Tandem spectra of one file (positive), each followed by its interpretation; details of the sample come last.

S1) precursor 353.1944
59.0499|5 (C3H7O+)
59.9734|3
93.0705|5 (C7H9+)
95.0860|13 (C7H11+)
97.8884|5
99.9718|4
101.8948|4
105.0705|4 (C8H9+)
113.0964|9 (C7H13O+)
121.1014|13 (C9H13+)
124.9762|4
133.1013|15 (C10H13+)
137.0961|8 (C9H13O+)
139.1117|18 (C9H15O+)
157.1225|17 (C9H17O2+)
164.9301|5
176.8198|4
188.9014|3
191.1430|5 (C13H19O+)
249.1211|5
291.3284|4
293.1732|4 (C15H26NaO4+)
308.8998|11
329.9120|5
353.1934|100 (C17H30NaO6+ precursor)
Annotation: Ion formula probably C17H30NaO6+. This scan alone may not settle the call. Estimated probability 0.58. It comes off at 2.9 min.

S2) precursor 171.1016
55.0187|5 (C3H3O+)
55.0550|45 (C4H7+)
67.0550|56 (C5H7+)
69.0342|6 (C4H5O+)
69.0706|6 (C5H9+)
79.0549|9 (C6H7+)
81.0705|12 (C6H9+)
83.0861|32 (C6H11+)
89.0715|7
89.9404|10
93.0704|7 (C7H9+)
95.0860|7 (C7H11+)
97.1016|46 (C7H13+)
100.1125|23
107.0859|10 (C8H11+)
107.9508|14
109.1015|100 (C8H13+)
111.0807|9 (C7H11O+)
113.1077|4
119.0858|7
125.0962|17 (C8H13O+)
125.9611|11
130.9665|46
137.0962|7
142.1465|14
148.9770|54
149.9404|8
155.1066|23
Annotation: C9H15O3+; most likely C9H14O3 as [M+H]+. No structure assigned. Estimated probability 0.79. It comes off at 3.0 min.

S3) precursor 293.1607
93.0704|4 (C7H9+)
95.0861|6 (C7H11+)
99.0808|6 (C6H11O+)
107.0859|5 (C8H11+)
109.0652|5 (C7H9O+)
122.0272|10
135.0804|6 (C9H11O+)
137.0458|100 (C5H5N4O+)
137.0963|4 (C9H13O+)
138.0492|4
139.1117|5 (C9H15O+)
153.0912|4 (C9H13O2+)
171.1015|5 (C9H15O3+)
181.0858|11 (C10H13O3+)
271.0465|4
293.1595|22 (C14H21N4O3+ precursor)
Annotation: Ion formula probably C14H21N4O3+. This spectrum alone may not be enough to confirm it. Estimated probability 0.72. It comes off at 3.0 min.

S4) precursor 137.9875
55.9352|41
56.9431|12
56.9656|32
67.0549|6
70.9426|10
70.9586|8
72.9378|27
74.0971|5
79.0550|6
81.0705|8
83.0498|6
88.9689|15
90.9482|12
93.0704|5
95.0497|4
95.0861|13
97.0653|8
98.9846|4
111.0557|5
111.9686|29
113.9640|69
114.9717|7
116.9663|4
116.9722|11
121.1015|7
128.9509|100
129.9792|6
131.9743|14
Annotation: Likely inorganic or metal-containing ion. Estimated probability 0.80. It comes off at 3.0 min.

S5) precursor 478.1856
71.0862|13 (C5H11+)
76.0222|54 (C2H6NS+)
84.0450|12 (C4H6NO+)
99.0445|10 (C5H7O2+)
99.0809|16 (C6H11O+)
107.0859|16 (C8H11+)
114.0011|7 (C4H4NOS+)
116.0168|12 (C4H6NOS+)
117.0701|7 (C9H9+)
130.0500|17 (C5H8NO3+)
135.0805|23 (C9H11O+)
144.0114|14 (C5H6NO2S+)
153.0910|28 (C9H13O2+)
162.0219|49 (C5H8NO3S+)
171.1015|9 (C9H15O3+)
179.0485|49 (C5H11N2O3S+)
189.0331|8
203.0737|22 (C9H15O3S+)
210.0945|16 (C11H16NOS+)
228.1051|40 (C11H18NO2S+)
233.0587|17
246.1159|22
285.1266|10
313.1214|28
331.1320|100
332.1353|18
349.1433|8 (C14H25N2O6S+)
403.1531|14
Annotation: C19H32N3O9S+; most likely C19H31N3O9S as [M+H]+. No structure assigned. Likely class: Carboxylic acids and derivatives. Estimated probability 0.98. It comes off at 2.9 min.
Possible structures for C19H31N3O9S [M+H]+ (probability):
CCCCCC(=O)C(CC(=O)O)SCC(NC(=O)CCC(N)C(=O)O)C(=O)NCC(=O)O (in silico), p=5%
NC(CCC(=O)NC(CSC1CC(=O)OC1CCCCCO)C(=O)NCC(=O)O)C(=O)O (in silico), p=4%
CCCCCC(=O)CC(SCC(NC(=O)CCC(N)C(=O)O)C(=O)NCC(=O)O)C(=O)O (in silico), p=3%
something else, p=88%

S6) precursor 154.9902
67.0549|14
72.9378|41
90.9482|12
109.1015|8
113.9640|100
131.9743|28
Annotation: Likely inorganic or metal-containing ion. Estimated probability 0.80. It comes off at 2.9 min.

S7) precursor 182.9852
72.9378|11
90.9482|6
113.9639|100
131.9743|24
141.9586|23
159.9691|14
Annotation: Likely inorganic or metal-containing ion. Estimated probability 0.80. It comes off at 2.9 min.

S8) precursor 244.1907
71.0497|9 (C4H7O+)
81.0705|15 (C6H9+)
86.0970|11
95.0860|9 (C7H11+)
97.0652|9 (C6H9O+)
99.0810|9 (C6H11O+)
101.0601|12 (C5H9O2+)
107.0858|9 (C8H11+)
109.0651|35 (C7H9O+)
113.0601|8 (C6H9O2+)
121.1015|11 (C9H13+)
123.0808|15 (C8H11O+)
123.1171|9 (C9H15+)
133.1012|11 (C10H13+)
142.1227|10
147.1168|9 (C11H15+)
167.1064|8 (C10H15O2+)
169.0860|55
176.9719|9
183.1017|20
183.1381|10 (C11H19O2+)
193.1223|16
198.1852|100 (C12H24NO+)
199.1886|14
209.1169|8
211.1327|12
227.0592|11
244.1908|16 (C13H26NO3+ precursor)
Annotation: Ion formula probably C13H26NO3+. Estimated probability 0.76. It comes off at 3.0 min.

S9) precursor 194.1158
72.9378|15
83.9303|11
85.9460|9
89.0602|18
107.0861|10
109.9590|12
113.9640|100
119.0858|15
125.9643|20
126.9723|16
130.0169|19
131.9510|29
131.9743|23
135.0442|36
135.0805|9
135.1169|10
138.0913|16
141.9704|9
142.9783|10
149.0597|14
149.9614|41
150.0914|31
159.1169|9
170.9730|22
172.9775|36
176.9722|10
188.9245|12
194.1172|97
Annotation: Likely inorganic or metal-containing ion. Estimated probability 0.80. It comes off at 3.0 min.

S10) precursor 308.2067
65.0025|44 (C4HO+)
81.0705|61 (C6H9+)
92.8794|48
95.0861|98 (C7H11+)
97.0652|72 (C6H9O+)
99.0443|61 (C5H7O2+)
99.0808|63 (C6H11O+)
107.0858|53 (C8H11+)
109.0651|75 (C7H9O+)
123.0806|78 (C8H11O+)
125.0964|93 (C8H13O+)
133.1013|77 (C10H13+)
153.0408|100 (C4H9O6+)
153.1917|48
189.1116|71
197.9823|57
205.1225|75 (C13H17O2+)
287.0477|73
291.1579|67
291.1955|91
305.0601|63
Annotation: C14H30NO6+; most likely C14H26O6 as [M+NH4]+. No structure assigned. This scan alone may not settle the call. Estimated probability 0.85. It comes off at 2.9 min.

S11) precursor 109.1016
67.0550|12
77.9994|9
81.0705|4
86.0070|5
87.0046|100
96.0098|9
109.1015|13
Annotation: Ion formula C8H13+; adduct and structure open. This scan alone may not settle the call. Much of the strong signal is not assigned to this ion. It comes off at 2.9 min.

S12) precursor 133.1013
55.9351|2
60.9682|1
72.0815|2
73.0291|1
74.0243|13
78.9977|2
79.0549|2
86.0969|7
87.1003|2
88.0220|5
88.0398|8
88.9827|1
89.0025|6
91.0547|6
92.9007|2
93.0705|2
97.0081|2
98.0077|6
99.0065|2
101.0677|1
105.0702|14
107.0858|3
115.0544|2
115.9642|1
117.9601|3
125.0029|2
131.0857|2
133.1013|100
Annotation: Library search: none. No confident formula. Losses from the precursor: C2H4 to 105.0702, C3H6 to 91.0547. Fragments with one fitting formula: 131.0857 C10H11+, 107.0858 C8H11+, 105.0702 C8H9+, 93.0705 C7H9+, 91.0547 C7H7+, 79.0549 C6H7+. Possible markers: 91.0547 (benzyl or tropylium). It comes off at 2.9 min.

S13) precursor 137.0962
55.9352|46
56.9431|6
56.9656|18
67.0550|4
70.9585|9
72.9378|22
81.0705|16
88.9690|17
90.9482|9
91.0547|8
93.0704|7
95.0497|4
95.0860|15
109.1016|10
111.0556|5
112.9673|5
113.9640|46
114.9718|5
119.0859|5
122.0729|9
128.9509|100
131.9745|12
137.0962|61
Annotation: C9H13O+; most likely C9H12O as [M+H]+. No structure assigned. Much of the strong signal is not assigned to this ion. It comes off at 2.9 min.

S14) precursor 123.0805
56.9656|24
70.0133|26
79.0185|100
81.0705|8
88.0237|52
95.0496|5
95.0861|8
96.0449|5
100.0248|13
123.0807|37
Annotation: C8H11O+; most likely C8H10O as [M+H]+. No structure assigned. It comes off at 2.9 min.

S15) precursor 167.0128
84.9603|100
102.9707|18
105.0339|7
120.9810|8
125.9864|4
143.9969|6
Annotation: Likely inorganic or metal-containing ion. Estimated probability 0.80. It comes off at 3.0 min.

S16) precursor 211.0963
57.0343|100 (C3H5O+)
81.0706|10 (C6H9+)
85.0654|4 (C5H9O+)
88.0761|5
93.0703|6 (C7H9+)
95.0497|6 (C6H7O+)
95.0862|5 (C7H11+)
99.0447|5 (C5H7O2+)
105.0340|10 (C7H5O+)
107.0860|5 (C8H11+)
109.0653|6 (C7H9O+)
111.0809|5 (C7H11O+)
119.0860|5 (C9H11+)
121.1015|5 (C9H13+)
123.0807|5 (C8H11O+)
125.0599|4 (C7H9O2+)
133.1015|6 (C10H13+)
135.1171|4
149.0596|16 (C9H9O2+)
151.1120|6
153.0911|5 (C9H13O2+)
159.1171|4
167.0702|22 (C9H11O3+)
167.1074|4 (C10H15O2+)
187.9172|9
193.9304|5
194.1156|9
211.0966|14 (C11H15O4+ precursor)
Annotation: C11H15O4+; most likely C11H14O4 as [M+H]+. No structure assigned. Estimated probability 0.78. It comes off at 2.9 min.

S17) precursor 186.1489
55.0550|7 (C4H7+)
55.9352|29
67.0550|44 (C5H7+)
71.0499|22 (C4H7O+)
81.0705|100 (C6H9+)
82.0739|8
83.0862|9 (C6H11+)
85.0654|35 (C5H9O+)
90.9483|15
91.0548|11 (C7H7+)
105.9352|26
107.0859|11 (C8H11+)
109.0652|9 (C7H9O+)
109.1016|14 (C8H13+)
113.9640|7
116.9520|10
118.9428|7
119.9755|11
123.1170|34 (C9H15+)
123.9455|16
128.9509|28
133.1013|29 (C10H13+)
135.9454|14
146.9614|11
151.1119|19 (C10H15O+)
163.9402|44
169.1223|14 (C10H17O2+)
181.9509|14
Annotation: C10H20NO2+; most likely C10H16O2 as [M+NH4]+. No structure assigned. Estimated probability 0.78. It comes off at 3.0 min.

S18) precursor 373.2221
62.0687|8
83.0497|11 (C5H7O+)
93.0704|10 (C7H9+)
95.0861|16 (C7H11+)
99.0810|10 (C6H11O+)
107.0858|13 (C8H11+)
109.0652|11 (C7H9O+)
109.1016|100 (C8H13+)
119.0858|30 (C9H11+)
121.1015|11 (C9H13+)
123.0807|16 (C8H11O+)
125.0962|8 (C8H13O+)
127.1120|37 (C8H15O+)
133.1013|23 (C10H13+)
135.0806|11 (C9H11O+)
135.1169|97 (C10H15+)
136.1205|10
137.0963|14 (C9H13O+)
151.1117|11 (C10H15O+)
175.1481|54 (C13H19+)
176.1517|10
193.1586|67 (C13H21O+)
194.1621|9
209.1536|28 (C13H21O2+)
211.1690|80 (C13H23O2+)
212.1728|12
227.1643|46 (C13H23O3+)
293.1746|8
Annotation: C19H33O7+; most likely C19H32O7 as [M+H]+. No structure assigned. Likely class: Fatty Acyls. Estimated probability 0.94. It comes off at 3.0 min.
Possible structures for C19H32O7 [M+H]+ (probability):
CC1=CC(=O)CC(C)(C)C1CCC(C)OC1OC(CO)C(O)C(O)C1O, p=12%
something else, p=88%

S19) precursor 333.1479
72.0814|16 (C4H10N+)
86.0065|29 (C3H4NS+)
88.0761|14 (C4H10NO+)
89.1079|17 (C4H13N2+)
91.8879|20
93.0704|16 (C7H9+)
97.0112|11 (C5H5S+)
99.0444|14 (C5H7O2+)
109.0651|12 (C7H9O+)
109.1015|17 (C8H13+)
116.0169|13 (C4H6NOS+)
119.0858|14 (C9H11+)
125.0963|14 (C8H13O+)
133.0862|11 (C6H13O3+)
137.0961|45 (C9H13O+)
154.1229|14 (C9H16NO+)
169.0682|11 (C9H13OS+)
172.1331|21 (C9H18NO2+)
184.1332|16 (C10H18NO2+)
195.0842|17 (C11H15OS+)
212.1106|58 (C11H18NOS+)
212.1285|14 (C11H18NO3+)
230.1210|49 (C11H20NO2S+)
230.1388|35 (C11H20NO4+)
240.1057|22 (C12H18NO2S+)
251.1639|18
298.1106|13
333.1478|100 (C14H25N2O5S+ precursor)
Annotation: Ion formula probably C14H25N2O5S+. Estimated probability 0.51. It comes off at 2.9 min.

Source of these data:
Organism: Homo sapiens
Mass spectrometer: Q Exactive
Study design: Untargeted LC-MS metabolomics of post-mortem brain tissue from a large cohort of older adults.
Material: brain tissue
Study: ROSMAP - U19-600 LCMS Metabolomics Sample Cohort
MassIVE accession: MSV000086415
